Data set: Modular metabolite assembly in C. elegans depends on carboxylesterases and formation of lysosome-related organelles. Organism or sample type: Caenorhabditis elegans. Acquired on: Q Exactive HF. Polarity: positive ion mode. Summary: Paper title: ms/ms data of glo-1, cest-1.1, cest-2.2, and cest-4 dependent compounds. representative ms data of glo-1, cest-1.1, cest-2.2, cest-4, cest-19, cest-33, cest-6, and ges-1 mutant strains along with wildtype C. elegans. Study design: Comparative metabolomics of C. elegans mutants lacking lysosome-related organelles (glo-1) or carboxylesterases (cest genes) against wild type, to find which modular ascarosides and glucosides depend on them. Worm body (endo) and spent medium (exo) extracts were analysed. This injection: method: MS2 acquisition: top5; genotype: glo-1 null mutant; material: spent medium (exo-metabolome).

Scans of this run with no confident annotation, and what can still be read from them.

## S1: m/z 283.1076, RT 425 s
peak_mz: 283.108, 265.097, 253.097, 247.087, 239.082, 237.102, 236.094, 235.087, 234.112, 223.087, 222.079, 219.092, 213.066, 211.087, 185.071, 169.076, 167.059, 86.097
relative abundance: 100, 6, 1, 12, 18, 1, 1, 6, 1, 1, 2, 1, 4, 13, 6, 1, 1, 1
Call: Likely formula C16H14N2O3 ([M+H]+, ion C16H15N2O3+).
Annotated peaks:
- 185.071 C11H9N2O+ (loss of C5H6O2)
- 211.087 C13H11N2O+ (loss of C3H4O2)
- 213.066 C12H9N2O2+ (loss of C4H6O)
- 219.092 C15H11N2+ (loss of CH2O2 + H2O)
- 223.087 C14H11N2O+ (loss of C2H4O2)
- 235.087 C15H11N2O+ (loss of CH4O2)
- 239.082 C14H11N2O2+ (loss of C2H4O)
- 253.097 C15H13N2O2+ (loss of CH2O)
- 283.108 precursor

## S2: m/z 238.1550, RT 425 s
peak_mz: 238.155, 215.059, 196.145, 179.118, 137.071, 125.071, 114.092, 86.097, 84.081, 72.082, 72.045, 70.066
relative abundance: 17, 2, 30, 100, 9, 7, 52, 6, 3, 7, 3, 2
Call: Likely formula C12H19N3O2 ([M+H]+, ion C12H20N3O2+).
Annotated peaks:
- 72.082 C4H10N+ (loss of C8H10N2O2)
- 86.097 C5H12N+ (loss of C7H8N2O2)
- 114.092 C6H12NO+ (loss of C6H8N2O)
- 125.071 C6H9N2O+ (loss of C6H11NO)
- 137.071 C7H9N2O+ (loss of C5H11NO)
- 179.118 C10H15N2O+ (loss of C2H5NO)
- 196.145 C10H18N3O+ (loss of C2H2O)
- 238.155 precursor

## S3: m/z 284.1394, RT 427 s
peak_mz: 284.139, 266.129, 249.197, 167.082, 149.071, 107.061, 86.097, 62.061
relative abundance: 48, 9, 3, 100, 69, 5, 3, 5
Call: Best ion formula, uncertain: C16H18N3O2+.
Annotated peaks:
- 62.061 C2H8NO+
- 107.061 C6H7N2+ (loss of C10H11NO2)
- 149.071 C8H9N2O+ (loss of C8H9NO)
- 167.082 C8H11N2O2+ (loss of C8H7N)
- 284.139 precursor

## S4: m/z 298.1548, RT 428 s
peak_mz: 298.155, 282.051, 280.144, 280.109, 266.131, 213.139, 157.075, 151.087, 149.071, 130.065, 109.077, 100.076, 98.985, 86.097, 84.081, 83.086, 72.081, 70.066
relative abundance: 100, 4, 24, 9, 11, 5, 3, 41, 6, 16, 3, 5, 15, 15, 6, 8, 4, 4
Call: Likely formula C17H19N3O2 ([M+H]+, ion C17H20N3O2+).
Annotated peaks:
- 70.066 C4H8N+
- 72.081 C4H10N+
- 83.086 C6H11+
- 84.081 C5H10N+
- 86.097 C5H12N+
- 100.076 C5H10NO+ (loss of C12H10N2O)
- 109.077 C6H9N2+ (loss of C11H11NO2)
- 130.065 C9H8N+ (loss of C8H12N2O2)
- 149.071 C8H9N2O+ (loss of C9H11NO)
- 151.087 C8H11N2O+ (loss of C9H9NO)
- 298.155 precursor

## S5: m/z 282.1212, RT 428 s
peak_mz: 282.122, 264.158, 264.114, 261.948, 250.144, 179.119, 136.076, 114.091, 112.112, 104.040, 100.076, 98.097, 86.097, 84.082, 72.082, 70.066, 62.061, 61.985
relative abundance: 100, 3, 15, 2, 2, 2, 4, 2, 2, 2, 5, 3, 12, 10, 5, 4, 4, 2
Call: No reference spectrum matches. Formula: undetermined. Fragments with one fitting formula: 114.091 C6H12NO+, 112.112 C7H14N+, 100.076 C5H10NO+, 98.097 C6H12N+, 86.097 C5H12N+, 84.082 C5H10N+, 72.082 C4H10N+, 70.066 C4H8N+. Possible markers: 86.097 (leucine or isoleucine immonium), 84.082 (lysine or pipecolate immonium), 70.066 (proline immonium).

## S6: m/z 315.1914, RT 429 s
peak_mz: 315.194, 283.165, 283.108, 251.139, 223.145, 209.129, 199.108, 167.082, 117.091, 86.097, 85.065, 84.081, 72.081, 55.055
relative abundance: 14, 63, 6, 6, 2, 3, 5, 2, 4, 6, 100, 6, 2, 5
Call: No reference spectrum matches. Formula: undetermined. Losses from the precursor: CH4O to 283.165. Fragments with one fitting formula: 86.097 C5H12N+, 85.065 C5H9O+, 84.081 C5H10N+.

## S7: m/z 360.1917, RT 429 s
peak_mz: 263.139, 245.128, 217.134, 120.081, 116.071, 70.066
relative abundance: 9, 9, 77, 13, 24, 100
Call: Tentatively Pro-Phe-Pro, O=C(NC(Cc1ccccc1)C(=O)N1CCCC1C(=O)O)C1CCCN1 or a related isomer (C19H25N3O4, [M+H]+). Class: Polypeptides.
Structure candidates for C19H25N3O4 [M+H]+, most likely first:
- Pro-Phe-Pro, O=C(NC(Cc1ccccc1)C(=O)N1CCCC1C(=O)O)C1CCCN1, p=54%
- Phe-Pro-Pro, NC(Cc1ccccc1)C(=O)N1CCCC1C(=O)N1CCCC1C(=O)O, p=5%
- something else, p=41%
Annotated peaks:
- 70.066 C4H8N+
- 116.071 C5H10NO2+
- 120.081 C8H10N+
- 217.134 C13H17N2O+ (loss of C6H9NO3)

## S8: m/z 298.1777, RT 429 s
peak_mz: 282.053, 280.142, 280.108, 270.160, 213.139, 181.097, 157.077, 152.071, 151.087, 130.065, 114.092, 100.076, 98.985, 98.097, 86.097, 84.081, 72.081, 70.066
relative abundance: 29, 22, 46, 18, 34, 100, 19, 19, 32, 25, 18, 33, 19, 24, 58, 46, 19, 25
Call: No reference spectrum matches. Formula: undetermined. Fragments with one fitting formula: 130.065 C9H8N+, 114.092 C6H12NO+, 100.076 C5H10NO+, 98.097 C6H12N+, 86.097 C5H12N+, 84.081 C5H10N+, 72.081 C4H10N+, 70.066 C4H8N+. Possible markers: 130.065 (indole methylene), 86.097 (leucine or isoleucine immonium), 84.081 (lysine or pipecolate immonium).

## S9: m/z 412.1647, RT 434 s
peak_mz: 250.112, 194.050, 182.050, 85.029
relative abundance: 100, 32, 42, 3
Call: Likely formula C17H25N5O5S ([M+H]+, ion C17H26N5O5S+).
Structure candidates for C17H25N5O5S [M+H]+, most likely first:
- CSc1nc(NCC=C(C)C)c2ncn(C3OC(CO)C(O)C(O)C3O)c2n1 (in silico), p=21%
- something else, p=79%
Annotated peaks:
- 250.112 C10H20NO4S+ (loss of C7H6N4O)

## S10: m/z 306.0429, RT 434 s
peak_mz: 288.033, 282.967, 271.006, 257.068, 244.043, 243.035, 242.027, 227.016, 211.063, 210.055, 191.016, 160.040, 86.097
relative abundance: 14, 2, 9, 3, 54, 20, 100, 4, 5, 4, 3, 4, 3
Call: Likely formula C14H11NO5S ([M+H]+, ion C14H12NO5S+).
Annotated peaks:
- 160.040 C9H6NO2+ (loss of C5H6O3S)
- 242.027 C13H8NO2S+ (loss of CH2O2 + H2O)
- 243.035 C13H9NO2S+•
- 244.043 C13H10NO2S+ (loss of CH2O3)

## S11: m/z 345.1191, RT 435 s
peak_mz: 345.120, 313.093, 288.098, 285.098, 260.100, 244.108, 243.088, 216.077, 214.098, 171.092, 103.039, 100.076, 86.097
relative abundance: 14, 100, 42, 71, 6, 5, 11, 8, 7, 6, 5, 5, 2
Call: Likely formula C16H16N4O5 ([M+H]+, ion C16H17N4O5+).

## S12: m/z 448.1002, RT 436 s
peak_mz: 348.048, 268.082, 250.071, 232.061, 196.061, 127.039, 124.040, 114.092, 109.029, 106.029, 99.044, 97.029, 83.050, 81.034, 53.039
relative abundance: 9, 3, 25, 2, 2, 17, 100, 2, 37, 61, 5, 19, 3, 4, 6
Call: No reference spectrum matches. Formula: undetermined. Fragments with one fitting formula: 127.039 C6H7O3+, 124.040 C6H6NO2+, 109.029 C6H5O2+, 97.029 C5H5O2+.

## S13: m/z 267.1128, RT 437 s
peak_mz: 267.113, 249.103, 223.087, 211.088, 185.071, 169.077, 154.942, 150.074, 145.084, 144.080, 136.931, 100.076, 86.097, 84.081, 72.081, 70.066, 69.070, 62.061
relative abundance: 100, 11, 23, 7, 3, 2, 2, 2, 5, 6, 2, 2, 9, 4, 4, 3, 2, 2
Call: Best ion formula, uncertain: C16H15N2O2+.
Annotated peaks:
- 62.061 C2H8NO+
- 69.070 C5H9+ (loss of C11H6N2O2)
- 70.066 C4H8N+ (loss of C12H7NO2)
- 144.080 C10H10N+ (loss of C6H5NO2)
- 169.077 C11H9N2+ (loss of C5H6O2)
- 185.071 C11H9N2O+ (loss of C5H6O)
- 211.088 C13H11N2O+ (loss of C3H4O)
- 223.087 C14H11N2O+ (loss of C2H4O)
- 249.103 C16H13N2O+ (loss of H2O)
- 267.113 precursor

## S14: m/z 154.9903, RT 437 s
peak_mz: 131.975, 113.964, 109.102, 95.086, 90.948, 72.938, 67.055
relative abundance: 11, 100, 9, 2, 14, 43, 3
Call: Reads as inorganic or metal-containing ion.

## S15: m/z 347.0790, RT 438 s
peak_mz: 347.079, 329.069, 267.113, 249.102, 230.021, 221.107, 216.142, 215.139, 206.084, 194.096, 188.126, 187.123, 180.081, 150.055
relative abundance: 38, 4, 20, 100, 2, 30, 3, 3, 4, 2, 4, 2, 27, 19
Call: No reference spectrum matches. Formula: undetermined. Losses from the precursor: HPO3 to 267.113, H3PO4 to 249.102. Fragments with one fitting formula: 150.055 C8H8NO2+.

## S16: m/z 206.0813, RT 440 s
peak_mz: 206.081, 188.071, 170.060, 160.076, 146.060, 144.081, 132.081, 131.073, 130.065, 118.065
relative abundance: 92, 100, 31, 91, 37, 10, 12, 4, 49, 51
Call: [M+H]+ of C11H11NO3; probably Indolelactic acid, O=C(O)C(O)Cc1c[nH]c2ccccc12 or a near isomer.
Structure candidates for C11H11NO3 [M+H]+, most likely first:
- Indolelactic acid, O=C(O)C(O)Cc1c[nH]c2ccccc12, p=45%
- something else, p=55%
Annotated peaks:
- 118.065 C8H8N+ (loss of C3H4O3)
- 130.065 C9H8N+ (loss of C2H4O3)
- 132.081 C9H10N+ (loss of C2H2O3)
- 144.081 C10H10N+ (loss of CH2O3)
- 146.060 C9H8NO+ (loss of C2H4O2)
- 160.076 C10H10NO+ (loss of CH2O2)
- 170.060 C11H8NO+ (loss of 2 H2O)
- 188.071 C11H10NO2+ (loss of H2O)
- 206.081 precursor

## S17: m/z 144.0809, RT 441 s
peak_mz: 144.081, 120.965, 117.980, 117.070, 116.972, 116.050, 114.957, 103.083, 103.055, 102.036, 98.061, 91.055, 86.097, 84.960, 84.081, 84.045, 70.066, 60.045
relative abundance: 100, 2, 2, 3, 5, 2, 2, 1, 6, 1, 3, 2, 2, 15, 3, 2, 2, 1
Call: Best ion formula, uncertain: C10H10N+. May be an in-source fragment.

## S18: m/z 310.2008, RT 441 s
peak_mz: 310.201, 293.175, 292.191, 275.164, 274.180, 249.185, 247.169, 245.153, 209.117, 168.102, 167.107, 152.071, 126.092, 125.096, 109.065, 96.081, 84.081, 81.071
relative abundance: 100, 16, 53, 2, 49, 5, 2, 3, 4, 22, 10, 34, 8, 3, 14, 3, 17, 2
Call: Ion formula C17H28NO4+; adduct and structure open.

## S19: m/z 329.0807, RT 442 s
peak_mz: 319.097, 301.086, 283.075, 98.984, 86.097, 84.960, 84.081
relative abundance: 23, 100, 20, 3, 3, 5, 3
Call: Best ion formula, uncertain: C21H13O4+.

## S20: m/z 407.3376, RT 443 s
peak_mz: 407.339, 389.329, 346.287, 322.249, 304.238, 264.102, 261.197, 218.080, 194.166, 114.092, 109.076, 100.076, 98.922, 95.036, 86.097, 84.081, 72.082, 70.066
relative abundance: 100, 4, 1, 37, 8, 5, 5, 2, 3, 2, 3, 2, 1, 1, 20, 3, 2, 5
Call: Best ion formula, uncertain: C23H43N4O2+.

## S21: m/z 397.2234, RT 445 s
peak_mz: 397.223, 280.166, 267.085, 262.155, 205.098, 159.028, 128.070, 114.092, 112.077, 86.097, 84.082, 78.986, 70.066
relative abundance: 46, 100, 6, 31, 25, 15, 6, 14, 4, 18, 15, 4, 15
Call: Best ion formula, uncertain: C22H29N4O3+.

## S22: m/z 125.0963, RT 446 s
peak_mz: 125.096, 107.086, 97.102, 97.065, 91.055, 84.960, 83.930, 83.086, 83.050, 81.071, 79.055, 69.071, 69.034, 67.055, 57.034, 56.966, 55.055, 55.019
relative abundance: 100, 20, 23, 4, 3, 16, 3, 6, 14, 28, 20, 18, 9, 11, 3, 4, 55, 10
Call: Likely formula C8H12O ([M+H]+, ion C8H13O+).
Annotated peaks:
- 55.019 C3H3O+ (loss of C5H10)
- 55.055 C4H7+ (loss of C4H6O)
- 57.034 C3H5O+ (loss of C5H8)
- 67.055 C5H7+ (loss of C3H6O)
- 69.034 C4H5O+ (loss of C4H8)
- 69.071 C5H9+ (loss of C3H4O)
- 79.055 C6H7+ (loss of C2H6O)
- 81.071 C6H9+ (loss of C2H4O)
- 83.050 C5H7O+ (loss of C3H6)
- 83.086 C6H11+ (loss of C2H2O)
- 91.055 C7H7+ (loss of CH6O)
- 97.065 C6H9O+ (loss of C2H4)
- 97.102 C7H13+ (loss of CO)
- 107.086 C8H11+ (loss of H2O)
- 125.096 precursor

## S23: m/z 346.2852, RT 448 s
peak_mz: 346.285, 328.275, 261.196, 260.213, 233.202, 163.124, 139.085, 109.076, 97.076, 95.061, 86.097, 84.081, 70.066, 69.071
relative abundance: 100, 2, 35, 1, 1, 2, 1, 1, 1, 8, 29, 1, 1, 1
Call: Ion formula C21H36N3O+; adduct and structure open.
Annotated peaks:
- 86.097 C5H12N+
- 95.061 C5H7N2+
- 163.124 C10H15N2+ (loss of C11H21NO)
- 346.285 precursor

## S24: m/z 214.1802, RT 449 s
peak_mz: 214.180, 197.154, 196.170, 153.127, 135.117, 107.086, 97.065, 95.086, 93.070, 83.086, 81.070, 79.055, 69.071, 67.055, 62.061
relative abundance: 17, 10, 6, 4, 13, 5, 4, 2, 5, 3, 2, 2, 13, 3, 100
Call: Ion formula C12H24NO2+; adduct and structure open.
Annotated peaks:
- 62.061 C2H8NO+ (loss of C10H16O)
- 69.071 C5H9+ (loss of C7H15NO2)
- 93.070 C7H9+ (loss of C5H15NO2)
- 97.065 C6H9O+ (loss of C6H15NO)
- 107.086 C8H11+ (loss of C4H13NO2)
- 135.117 C10H15+ (loss of C2H9NO2)
- 153.127 C10H17O+ (loss of C2H7NO)
- 196.170 C12H22NO+ (loss of H2O)
- 197.154 C12H21O2+ (loss of NH3)
- 214.180 precursor

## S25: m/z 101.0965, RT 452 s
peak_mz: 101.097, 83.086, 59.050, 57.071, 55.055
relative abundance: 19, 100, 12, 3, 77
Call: Likely formula C6H12O ([M+H]+, ion C6H13O+).
Annotated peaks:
- 55.055 C4H7+ (loss of C2H6O)
- 59.050 C3H7O+ (loss of C3H6)
- 83.086 C6H11+ (loss of H2O)
- 101.097 precursor
